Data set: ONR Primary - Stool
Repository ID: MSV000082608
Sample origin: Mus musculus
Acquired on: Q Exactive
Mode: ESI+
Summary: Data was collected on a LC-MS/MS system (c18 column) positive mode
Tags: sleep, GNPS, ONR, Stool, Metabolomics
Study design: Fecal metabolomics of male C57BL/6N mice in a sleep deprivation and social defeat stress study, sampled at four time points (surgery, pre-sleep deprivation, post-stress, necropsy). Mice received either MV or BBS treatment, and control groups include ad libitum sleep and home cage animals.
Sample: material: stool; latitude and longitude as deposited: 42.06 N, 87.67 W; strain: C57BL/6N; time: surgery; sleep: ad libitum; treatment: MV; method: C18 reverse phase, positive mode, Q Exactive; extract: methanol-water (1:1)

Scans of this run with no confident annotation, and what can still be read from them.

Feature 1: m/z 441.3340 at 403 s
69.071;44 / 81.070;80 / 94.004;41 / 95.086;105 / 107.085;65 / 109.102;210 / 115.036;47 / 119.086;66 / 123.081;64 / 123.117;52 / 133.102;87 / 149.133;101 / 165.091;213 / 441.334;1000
Assigned ions: 165.091 C10H13O2+, 109.102 C8H13+. Ion formula probably C27H46NaO3+.

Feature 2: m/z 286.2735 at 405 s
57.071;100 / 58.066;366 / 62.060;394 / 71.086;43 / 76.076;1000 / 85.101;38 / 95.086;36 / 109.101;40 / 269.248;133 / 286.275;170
Precursor loses NH3 to 269.248. Assigned ions: 76.076 C3H10NO+, 62.060 C2H8NO+, 58.066 C3H8N+. Tentatively Pentadecanoyl Ethanolamide, CCCCCCCCCCCCCCC(=O)NCCO or a related isomer (C17H35NO2, [M+H]+). Class: Organonitrogen compounds.
Possible structures for C17H35NO2 [M+H]+ (probability): Pentadecanoyl Ethanolamide, CCCCCCCCCCCCCCC(=O)NCCO (0.18); N-(2-hydroxypropyl)tetradecanamide, CCCCCCCCCCCCCC(=O)NCC(C)O (0.05); not listed (0.77)

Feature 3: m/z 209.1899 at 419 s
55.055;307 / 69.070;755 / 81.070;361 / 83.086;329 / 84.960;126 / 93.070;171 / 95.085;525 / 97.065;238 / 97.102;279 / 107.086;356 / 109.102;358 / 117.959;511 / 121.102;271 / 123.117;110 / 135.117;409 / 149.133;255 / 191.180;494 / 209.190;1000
Precursor loses H2O to 191.180. Fragments: 95.085 C7H11+, 69.070 C5H9+. C14H25O+; most likely C14H26O2 as [M+H-H2O]+. No structure assigned. Class: Fatty Acyls.

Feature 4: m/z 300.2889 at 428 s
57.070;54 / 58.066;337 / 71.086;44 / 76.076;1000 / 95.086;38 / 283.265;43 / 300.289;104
Assigned ions: 76.076 C3H10NO+, 58.066 C3H8N+. Tentatively N-(2-hydroxypropyl)pentadecanamide, CCCCCCCCCCCCCCC(=O)NCC(C)O or a related isomer (C18H37NO2, [M+H]+). Class: Fatty Acyls.
Possible structures for C18H37NO2 [M+H]+ (probability): N-(2-hydroxypropyl)pentadecanamide, CCCCCCCCCCCCCCC(=O)NCC(C)O (0.68); N-(3-hydroxypropyl)pentadecanamide, CCCCCCCCCCCCCCC(=O)NCCCO (0.13); not listed (0.19)

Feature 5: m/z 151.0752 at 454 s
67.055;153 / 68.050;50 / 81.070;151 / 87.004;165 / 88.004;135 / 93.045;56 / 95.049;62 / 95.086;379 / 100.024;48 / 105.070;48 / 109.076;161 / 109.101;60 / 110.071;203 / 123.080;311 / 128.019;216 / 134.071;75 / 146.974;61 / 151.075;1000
Precursor loses CO to 123.080, CH2O2 to 105.070. Peaks explained: 123.080 C8H11O+, 105.070 C8H9+, 95.086 C7H11+, 95.049 C6H7O+, 81.070 C6H9+, 67.055 C5H7+. The ion is C9H11O2+.

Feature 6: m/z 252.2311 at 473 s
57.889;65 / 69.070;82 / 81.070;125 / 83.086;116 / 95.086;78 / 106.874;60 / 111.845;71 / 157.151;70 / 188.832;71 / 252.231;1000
Peaks explained: 95.086 C7H11+, 83.086 C6H11+, 81.070 C6H9+, 69.070 C5H9+. Ion formula probably C16H30NO+.

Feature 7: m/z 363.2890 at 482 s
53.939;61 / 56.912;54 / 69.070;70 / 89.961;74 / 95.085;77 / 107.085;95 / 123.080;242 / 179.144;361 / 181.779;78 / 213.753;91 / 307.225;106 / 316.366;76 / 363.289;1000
Peaks explained: 179.144 C12H19O+, 123.080 C8H11O+, 107.085 C8H11+, 95.085 C7H11+, 69.070 C5H9+. Ion formula probably C23H39O3+.
Possible structures for C23H38O3 [M+H]+ (probability): 1-(4-butoxy-5-hexyl-2-hydroxyphenyl)heptan-1-one, CCCCCCC(=O)c1cc(CCCCCC)c(OCCCC)cc1O (0.10); C=C(C)Cc1cc(CCCCCC)oc1CCCCCCCC(=O)OC (0.08); methyl 11-(3,4-dimethyl-5-pentylfuran-2-yl)undec-10-enoate, CCCCCc1oc(C=CCCCCCCCCC(=O)OC)c(C)c1C (0.05); not listed (0.77)

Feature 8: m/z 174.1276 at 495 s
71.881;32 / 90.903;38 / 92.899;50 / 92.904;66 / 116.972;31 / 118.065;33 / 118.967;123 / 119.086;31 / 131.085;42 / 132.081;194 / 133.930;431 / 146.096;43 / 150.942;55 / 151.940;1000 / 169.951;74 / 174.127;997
Precursor loses C3H6 to 132.081. Ion formula probably C12H16N+. This scan alone may not settle the call. Some main peaks are unassigned, so the spectrum may be mixed.

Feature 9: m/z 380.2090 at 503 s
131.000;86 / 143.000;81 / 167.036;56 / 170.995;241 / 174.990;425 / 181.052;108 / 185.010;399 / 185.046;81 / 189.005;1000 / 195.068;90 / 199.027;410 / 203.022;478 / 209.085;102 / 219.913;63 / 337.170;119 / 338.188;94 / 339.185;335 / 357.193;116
Likely metal adduct ion.

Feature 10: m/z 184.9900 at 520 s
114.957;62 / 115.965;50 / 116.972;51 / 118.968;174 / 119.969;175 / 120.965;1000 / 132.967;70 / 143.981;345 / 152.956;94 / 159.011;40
Likely inorganic or metal-containing ion.

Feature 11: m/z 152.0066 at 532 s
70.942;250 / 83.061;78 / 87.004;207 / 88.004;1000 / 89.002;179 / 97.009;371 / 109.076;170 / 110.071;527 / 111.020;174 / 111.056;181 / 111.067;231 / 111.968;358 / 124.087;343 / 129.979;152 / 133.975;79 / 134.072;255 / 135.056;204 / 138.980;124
No formula scored well. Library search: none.

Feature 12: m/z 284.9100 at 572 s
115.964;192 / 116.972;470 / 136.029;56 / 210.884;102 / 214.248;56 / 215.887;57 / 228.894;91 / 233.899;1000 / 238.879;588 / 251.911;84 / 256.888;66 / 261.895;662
Likely inorganic or metal-containing ion.

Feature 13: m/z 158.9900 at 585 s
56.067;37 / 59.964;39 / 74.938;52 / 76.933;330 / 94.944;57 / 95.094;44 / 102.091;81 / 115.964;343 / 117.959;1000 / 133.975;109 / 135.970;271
Likely inorganic or metal-containing ion.

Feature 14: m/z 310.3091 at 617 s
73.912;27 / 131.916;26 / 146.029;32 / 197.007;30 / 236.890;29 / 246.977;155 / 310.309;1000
Ion formula probably C20H40NO+. May be an in-source fragment.

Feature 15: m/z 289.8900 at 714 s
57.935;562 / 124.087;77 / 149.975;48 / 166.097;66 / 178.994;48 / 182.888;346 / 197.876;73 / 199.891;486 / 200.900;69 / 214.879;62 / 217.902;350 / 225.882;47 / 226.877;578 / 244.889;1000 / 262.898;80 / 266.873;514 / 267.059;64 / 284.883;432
Likely inorganic or metal-containing ion.

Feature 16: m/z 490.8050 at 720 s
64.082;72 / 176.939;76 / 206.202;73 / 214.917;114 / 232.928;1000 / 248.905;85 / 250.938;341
Likely inorganic or metal-containing ion.
